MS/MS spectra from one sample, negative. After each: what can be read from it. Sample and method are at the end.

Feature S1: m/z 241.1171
59.014 30 C2H3O2-
61.988 11
71.013 100 C3H3O2-
82.068 8
87.012 14
108.044 13 C6H6NO-
110.056 32
114.970 10
141.102 25 C7H13N2O-
158.961 8
197.134 17
214.071 18
Interpretation: Ion formula probably C11H17N2O4-. This scan alone may not settle the call. Confidence 0.87. The spectrum may be mixed. It comes off at 209 s. Collision energy 30.

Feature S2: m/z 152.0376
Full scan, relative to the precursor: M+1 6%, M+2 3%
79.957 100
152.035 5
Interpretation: Ion formula probably C4H10NO3S-. Confidence 0.68. It comes off at 220 s. Collision energy 30.

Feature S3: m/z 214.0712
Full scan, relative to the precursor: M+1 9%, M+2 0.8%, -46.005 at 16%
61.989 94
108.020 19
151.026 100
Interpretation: Formula candidates: C9H12NO5- (score 0.67, explains 75%). It comes off at 209 s. Collision energy 30.

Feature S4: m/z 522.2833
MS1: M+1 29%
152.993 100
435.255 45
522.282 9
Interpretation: The ion is C24H45NO9P-. This scan alone may not settle the call. It comes off at 225 s. Collision energy 30.

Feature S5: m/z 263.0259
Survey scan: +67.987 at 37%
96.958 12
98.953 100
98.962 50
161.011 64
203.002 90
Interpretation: The ion is C6H13O9S-. What was isolated is the M+2 isotope of that ion. It comes off at 218 s. Collision energy 30.

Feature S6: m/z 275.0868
45.034 21 C2H5O-
59.016 12
113.033 41
117.006 100
141.033 37
214.974 23
Interpretation: Ion formula probably C10H15N2O7-. Another ion of the same compound would help confirm this. Confidence 0.83. The spectrum may be mixed. It comes off at 208 s. Collision energy 30.

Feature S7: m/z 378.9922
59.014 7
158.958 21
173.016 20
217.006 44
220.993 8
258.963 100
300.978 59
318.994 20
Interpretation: By mass alone: 59.014 C2H3O2-. Formula candidates: C13H13Cl2N2O5S- (score 0.09, explains 100%). It comes off at 200 s. Collision energy 30.

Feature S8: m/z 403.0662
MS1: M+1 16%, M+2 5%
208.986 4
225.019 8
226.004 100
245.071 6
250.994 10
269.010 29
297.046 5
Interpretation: Formula candidates: C13H16N4O9P- (score 0.28, explains 96%). It comes off at 203 s. Collision energy 30.

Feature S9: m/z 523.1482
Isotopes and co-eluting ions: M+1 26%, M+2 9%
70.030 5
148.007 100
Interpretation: By mass alone: 70.030 C3H4NO-. Formula candidates: C16H31N2O15S- (score 0.13, explains 100%). It comes off at 201 s. Collision energy 30.

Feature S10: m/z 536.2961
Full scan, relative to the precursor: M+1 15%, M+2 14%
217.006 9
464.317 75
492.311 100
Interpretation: Formula candidates: C25H47NO9P- (score 0.25, explains 100%). It comes off at 222 s. Collision energy 30.

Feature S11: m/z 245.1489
41.999 100 CNO-
45.031 25
74.022 11
87.008 46 C3H3O3-
141.107 15
Interpretation: Likely formula C11H22N2O4 ([M-H]-, ion C11H21N2O4-). This scan alone may not settle the call. Confidence 0.74. The spectrum may be mixed. It comes off at 207 s. Collision energy 30.

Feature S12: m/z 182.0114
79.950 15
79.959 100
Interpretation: The ion is C4H8NO5S-. This scan alone may not settle the call. It comes off at 224 s. Collision energy 30.

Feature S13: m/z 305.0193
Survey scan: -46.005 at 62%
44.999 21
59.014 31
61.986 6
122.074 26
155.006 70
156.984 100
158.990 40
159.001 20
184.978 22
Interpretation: Ion formula probably C7H13O11S-. Another ion of the same compound would help confirm this. Much of the strong signal is not assigned to this ion. It comes off at 199 s. Collision energy 30.

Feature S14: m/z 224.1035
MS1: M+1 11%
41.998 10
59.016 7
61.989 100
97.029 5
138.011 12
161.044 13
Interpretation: Formula candidates: C10H14N3O3- (score 0.77, explains 65%). If C10H14N3O3-: peaks explained: 97.029 C5H5O2-, 41.998 CNO-. It comes off at 214 s. Collision energy 30.

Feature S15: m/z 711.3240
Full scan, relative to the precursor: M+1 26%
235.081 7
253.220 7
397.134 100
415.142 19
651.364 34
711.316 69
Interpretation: Formula candidates: C42H48FN2O5S- (score 0.14, explains 96%). It comes off at 206 s. Collision energy 30.

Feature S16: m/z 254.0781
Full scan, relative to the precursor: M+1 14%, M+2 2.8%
42.000 37 CNO-
61.989 100
Interpretation: Ion formula probably C10H12N3O5-. Confidence 0.62. It comes off at 215 s. Collision energy 30.

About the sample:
Mass spectrometer: ABI Sciex 6600 TripleTOF
This injection: run type: pooled QC; method: HILIC, negative mode; material: Holobiont; sample source: holobiont; chromatography: HILIC; ACQUITY UPLC BEH Amide (100 x 2.1mm,1.7um)
Title: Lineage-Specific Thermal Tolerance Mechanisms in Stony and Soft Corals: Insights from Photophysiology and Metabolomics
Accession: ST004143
